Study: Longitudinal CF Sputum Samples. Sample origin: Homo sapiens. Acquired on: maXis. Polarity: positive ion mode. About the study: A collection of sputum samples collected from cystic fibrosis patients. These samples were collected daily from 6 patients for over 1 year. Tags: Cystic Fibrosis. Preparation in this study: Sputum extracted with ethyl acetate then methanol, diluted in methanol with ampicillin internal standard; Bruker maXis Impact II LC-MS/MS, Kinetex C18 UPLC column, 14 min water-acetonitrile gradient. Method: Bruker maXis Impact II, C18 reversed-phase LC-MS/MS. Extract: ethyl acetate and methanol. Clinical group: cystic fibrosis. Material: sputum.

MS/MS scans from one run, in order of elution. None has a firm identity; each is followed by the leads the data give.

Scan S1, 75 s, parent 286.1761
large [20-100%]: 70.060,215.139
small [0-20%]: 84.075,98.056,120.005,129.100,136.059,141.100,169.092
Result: Ion formula probably C13H24N3O4+. Estimated probability 0.50.
Possible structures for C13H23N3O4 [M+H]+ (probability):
- 0.06 CNCC(=O)N1CCCC1C(=O)NC(C(=O)O)C(C)C (in silico)
- 0.05 Ala-Pro-Val, CC(N)C(=O)N1CCCC1C(=O)NC(C(=O)O)C(C)C
- 0.89 other
Peaks:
- 215.139 = C10H19N2O3+

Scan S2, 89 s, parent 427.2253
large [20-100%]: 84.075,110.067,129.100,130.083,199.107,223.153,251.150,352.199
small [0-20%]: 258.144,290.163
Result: No formula scored well. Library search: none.

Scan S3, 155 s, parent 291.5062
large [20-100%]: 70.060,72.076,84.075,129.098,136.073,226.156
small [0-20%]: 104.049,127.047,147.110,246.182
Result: No formula scored well. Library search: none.

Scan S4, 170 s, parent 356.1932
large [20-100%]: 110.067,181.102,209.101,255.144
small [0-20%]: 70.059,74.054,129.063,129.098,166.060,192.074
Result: No formula scored well. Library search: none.

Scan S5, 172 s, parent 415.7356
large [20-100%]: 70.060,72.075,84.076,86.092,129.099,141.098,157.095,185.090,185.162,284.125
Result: No formula scored well. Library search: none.

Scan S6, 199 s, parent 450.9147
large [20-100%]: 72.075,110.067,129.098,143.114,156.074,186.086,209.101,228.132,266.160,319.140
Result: No formula scored well. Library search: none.

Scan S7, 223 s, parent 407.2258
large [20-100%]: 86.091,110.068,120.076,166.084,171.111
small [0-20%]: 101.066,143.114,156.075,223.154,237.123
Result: No formula scored well. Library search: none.

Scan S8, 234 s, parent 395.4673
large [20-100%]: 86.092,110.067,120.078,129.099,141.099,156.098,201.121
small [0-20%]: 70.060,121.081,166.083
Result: No formula scored well. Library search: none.

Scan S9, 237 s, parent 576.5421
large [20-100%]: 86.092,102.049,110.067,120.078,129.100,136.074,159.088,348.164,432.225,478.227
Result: No formula scored well. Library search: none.

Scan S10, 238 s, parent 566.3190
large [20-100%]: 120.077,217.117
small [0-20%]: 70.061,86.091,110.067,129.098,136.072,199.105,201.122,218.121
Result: C27H44N5O8+; most likely C27H43N5O8 as [M+H]+. No structure assigned. This scan alone may not settle the call. Estimated probability 0.91.
Possible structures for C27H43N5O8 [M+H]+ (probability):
- 0.07 CC(C)CC(N)C(=O)NC(CO)C(=O)NC(CC(C)C)C(=O)NC(Cc1ccc(O)cc1)C(=O)NC(C)C(=O)O
- 0.04 CC(C)CC(NC(=O)C(N)CO)C(=O)NC(CC(C)C)C(=O)NC(Cc1ccc(O)cc1)C(=O)NC(C)C(=O)O (in silico)
- 0.89 other
Peaks:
- 217.117 = C9H17N2O4+
- 136.072 = C3H10N3O3+

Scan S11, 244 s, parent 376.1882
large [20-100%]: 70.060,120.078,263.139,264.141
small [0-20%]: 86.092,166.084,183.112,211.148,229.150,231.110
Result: Ion formula probably C19H26N3O5+. Another ion of the same compound would help confirm this. Estimated probability 0.73.
Peaks:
- 263.139 = C14H19N2O3+
- 211.148 = C16H19+
- 183.112 = C9H15N2O2+

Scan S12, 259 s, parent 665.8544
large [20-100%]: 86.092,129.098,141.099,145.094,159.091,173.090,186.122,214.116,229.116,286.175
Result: Small ions: 159.091 C10H11N2+. Often a marker: 159.091 (tryptophan immonium); isomers are possible. No formula scored well. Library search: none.

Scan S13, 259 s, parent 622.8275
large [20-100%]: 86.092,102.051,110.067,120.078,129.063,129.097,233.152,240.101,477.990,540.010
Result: No formula scored well. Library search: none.

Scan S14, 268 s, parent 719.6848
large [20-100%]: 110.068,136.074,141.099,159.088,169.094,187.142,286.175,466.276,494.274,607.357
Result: No formula scored well. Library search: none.

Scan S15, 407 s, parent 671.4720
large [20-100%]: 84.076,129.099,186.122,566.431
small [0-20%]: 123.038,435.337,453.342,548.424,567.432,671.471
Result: Ion formula probably C33H63N6O8+. This scan alone may not settle the call.

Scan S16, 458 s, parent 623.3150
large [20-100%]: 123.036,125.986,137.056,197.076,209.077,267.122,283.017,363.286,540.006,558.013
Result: Ion formula probably C27H53NaO12P+. Another ion of the same compound would help confirm this. Estimated probability 0.83.
Peaks:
- 363.286 = C21H40NaO3+
- 283.017 = C6H13NaO9P+
- 267.122 = C14H19O5+
- 137.056 = C6H10NaO2+

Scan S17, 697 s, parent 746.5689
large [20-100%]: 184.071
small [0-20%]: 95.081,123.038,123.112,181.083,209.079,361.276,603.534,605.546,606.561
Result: Ion formula probably C41H81NO8P+.
